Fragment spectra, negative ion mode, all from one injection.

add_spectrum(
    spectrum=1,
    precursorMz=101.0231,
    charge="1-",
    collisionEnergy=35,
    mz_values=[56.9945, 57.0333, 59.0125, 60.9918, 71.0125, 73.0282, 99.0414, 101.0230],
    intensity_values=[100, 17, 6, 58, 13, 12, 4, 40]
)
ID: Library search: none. No formula scored well. Losses from the precursor: CO to 73.0282, CH2O to 71.0125, CO2 to 57.0333. Retention time: 1.8 min.

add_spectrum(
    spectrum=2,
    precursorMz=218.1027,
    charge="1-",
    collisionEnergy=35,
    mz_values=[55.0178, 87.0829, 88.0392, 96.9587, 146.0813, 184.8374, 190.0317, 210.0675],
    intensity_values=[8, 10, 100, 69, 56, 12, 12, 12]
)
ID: Ion formula probably C9H16NO5-. Retention time: 2.0 min.

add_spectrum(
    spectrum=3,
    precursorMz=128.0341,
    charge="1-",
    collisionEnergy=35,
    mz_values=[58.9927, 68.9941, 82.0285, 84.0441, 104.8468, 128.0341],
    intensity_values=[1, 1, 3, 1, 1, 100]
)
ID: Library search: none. No formula scored well. Losses from the precursor: CO2 to 84.0441, CH2O2 to 82.0285. Retention time: 2.1 min.

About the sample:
Source: Saccharomyces cerevisiae
MS platform: Thermo Q Exactive Orbitrap
Preparation in this study: Cells washed with ammonium acetate, extracted in 80% methanol at -80C, dried and reconstituted in 50% acetonitrile; HILIC (ZIC-pHILIC, pH 9.7) on Vanquish UHPLC with Q Exactive, polarity switching, full scan 70-1000.
Material: yeast cells
Extract: 80% methanol
Genotype: histone H3 H113N mutant
Medium: yeast Synthetic Complete Medium
Dataset: A pathogenic role for histone H3 copper reductase activity in a yeast model of Friedreich’s Ataxia
